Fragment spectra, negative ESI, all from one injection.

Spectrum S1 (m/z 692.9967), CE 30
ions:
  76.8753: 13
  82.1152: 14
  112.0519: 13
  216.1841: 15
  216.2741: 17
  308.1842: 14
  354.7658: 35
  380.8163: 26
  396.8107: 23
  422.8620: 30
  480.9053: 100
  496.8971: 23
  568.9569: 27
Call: Likely inorganic or metal-containing ion. tR 619 s.

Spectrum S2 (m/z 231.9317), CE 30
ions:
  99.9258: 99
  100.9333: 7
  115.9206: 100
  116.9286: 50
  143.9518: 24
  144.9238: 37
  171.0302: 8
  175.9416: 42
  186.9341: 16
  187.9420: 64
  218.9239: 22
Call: Likely inorganic or metal-containing ion. tR 620 s.

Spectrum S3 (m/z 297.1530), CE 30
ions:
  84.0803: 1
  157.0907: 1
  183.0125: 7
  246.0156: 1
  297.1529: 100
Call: C16H25O3S-; most likely C16H26O3S as [M-H]-. No structure assigned. tR 620 s.
Possible structures for C16H26O3S [M-H]- (probability): 4-decan-3-ylbenzenesulfonic acid, CCCCCCCC(CC)c1ccc(S(=O)(=O)O)cc1 (11%) | 4-decylbenzenesulfonic acid, CCCCCCCCCCc1ccc(S(=O)(=O)O)cc1 (3%) | other (86%)
Peaks: 297.1529 = C16H25O3S- (precursor) | 183.0125 = C8H7O3S-

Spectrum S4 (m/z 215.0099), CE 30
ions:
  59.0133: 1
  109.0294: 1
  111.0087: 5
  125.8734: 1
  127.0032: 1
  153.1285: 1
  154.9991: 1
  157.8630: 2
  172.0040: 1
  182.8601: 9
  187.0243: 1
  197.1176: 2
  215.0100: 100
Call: Ion formula probably C10H3N2O4-. tR 621 s.

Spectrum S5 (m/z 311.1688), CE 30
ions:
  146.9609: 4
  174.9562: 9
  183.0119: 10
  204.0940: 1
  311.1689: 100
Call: C17H27O3S-; most likely C17H28O3S as [M-H]-. No structure assigned. tR 625 s.

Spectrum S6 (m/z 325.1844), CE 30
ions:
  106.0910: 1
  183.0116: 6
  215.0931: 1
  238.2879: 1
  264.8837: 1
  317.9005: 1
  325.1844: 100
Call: C18H29O3S-; most likely C18H30O3S as [M-H]-. No structure assigned. Class: Benzene and substituted derivatives. tR 625 s.
Possible structures for C18H30O3S [M-H]- (probability): Dodecylbenzenesulfonic acid, CCCCCCCCCCCCc1ccc(S(=O)(=O)O)cc1 (30%) | 4-dodecan-3-ylbenzenesulfonic acid, CCCCCCCCCC(CC)c1ccc(S(=O)(=O)O)cc1 (8%) | 2-dodecylbenzenesulfonic acid, CCCCCCCCCCCCc1ccccc1S(=O)(=O)O (5%) | other (57%)
Peaks: 325.1844 = C18H29O3S- (precursor) | 183.0116 = C8H7O3S-

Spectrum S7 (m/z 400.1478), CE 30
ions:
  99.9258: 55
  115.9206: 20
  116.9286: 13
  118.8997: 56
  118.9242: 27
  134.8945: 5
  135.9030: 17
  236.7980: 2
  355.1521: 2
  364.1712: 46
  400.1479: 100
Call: Reads as chromium adduct ion (CrC18H33O4Cl-). tR 626 s.

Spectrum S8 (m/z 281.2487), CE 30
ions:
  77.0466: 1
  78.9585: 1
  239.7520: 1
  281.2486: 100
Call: The ion is C18H33O2-. tR 627 s.

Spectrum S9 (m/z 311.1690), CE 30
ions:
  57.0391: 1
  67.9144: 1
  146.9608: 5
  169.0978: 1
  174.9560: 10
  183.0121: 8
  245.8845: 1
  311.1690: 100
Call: Ion formula probably C17H27O3S-. This scan alone may not settle the call. tR 646 s.

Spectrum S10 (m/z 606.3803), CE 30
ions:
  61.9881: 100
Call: Tentative formulas, best first: C37H52NO6- 0.69. tR 647 s.

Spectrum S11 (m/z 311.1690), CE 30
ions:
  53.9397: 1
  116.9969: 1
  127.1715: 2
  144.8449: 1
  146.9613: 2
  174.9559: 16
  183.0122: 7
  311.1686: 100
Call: Ion formula probably C17H27O3S-. This spectrum alone may not be enough to confirm it. tR 681 s.

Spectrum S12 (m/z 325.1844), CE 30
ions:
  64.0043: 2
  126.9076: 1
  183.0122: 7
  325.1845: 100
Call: Ion formula probably C18H29O3S-. tR 682 s.
Possible structures for C18H30O3S [M-H]- (probability): Dodecylbenzenesulfonic acid, CCCCCCCCCCCCc1ccc(S(=O)(=O)O)cc1 (30%) | 4-dodecan-3-ylbenzenesulfonic acid, CCCCCCCCCC(CC)c1ccc(S(=O)(=O)O)cc1 (5%) | other (65%)
Peaks: 325.1845 = C18H29O3S- (precursor) | 183.0122 = C8H7O3S-

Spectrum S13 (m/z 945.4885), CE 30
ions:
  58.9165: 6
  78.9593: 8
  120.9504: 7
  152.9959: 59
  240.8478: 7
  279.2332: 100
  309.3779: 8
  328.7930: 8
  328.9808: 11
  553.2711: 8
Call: C45H80NaO15P2-; most likely C45H82O15P2 as [M+Na-2H]-. No structure assigned. This ion alone may not settle the call. tR 682 s.
Peaks: 553.2711 = C25H47O9P2- | 328.9808 = C6H12NaO10P2- | 279.2332 = C18H31O2- | 78.9593 = O3P-

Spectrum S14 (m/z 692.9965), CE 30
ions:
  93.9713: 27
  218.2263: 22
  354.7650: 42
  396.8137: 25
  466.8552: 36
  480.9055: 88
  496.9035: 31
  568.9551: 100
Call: Likely inorganic or metal-containing ion. tR 685 s.

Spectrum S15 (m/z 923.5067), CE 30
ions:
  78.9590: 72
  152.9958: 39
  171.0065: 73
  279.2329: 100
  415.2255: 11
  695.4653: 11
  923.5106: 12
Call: C45H81O15P2-; most likely C45H82O15P2 as [M-H]-. No structure assigned. Class: Glycerophospholipids. tR 690 s.
Possible structures for C45H82O15P2 [M-H]- (probability): CCCCCC=CCC=CCCCCCCCC(=O)OCC(COP(=O)(O)OCC(O)COP(=O)(O)OCC(O)CO)OC(=O)CCCCCCCC=CCC=CCCCCC (in silico) (20%) | CCCCCC=CCC=CCCCCCCCC(=O)OCC(O)COP(=O)(O)OCC(O)COP(=O)(O)OCC(O)COC(=O)CCCCCCCC=CCC=CCCCCC (9%) | other (71%)
Peaks: 923.5106 = C45H81O15P2- (precursor) | 415.2255 = C21H36O6P- | 279.2329 = C18H31O2- | 171.0065 = C3H8O6P- | 152.9958 = C3H6O5P- | 78.9590 = O3P-

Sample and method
Instrument: Thermo Q Exactive Orbitrap
Run type: pooled QC
Method: negative mode
Sample: material: Heart; chromatography: Reversed phase; Imtakt Cadenza CD-C18 (150 x 2.1mm, 3um); treatment: High Fat Diet; sample source: Heart
Data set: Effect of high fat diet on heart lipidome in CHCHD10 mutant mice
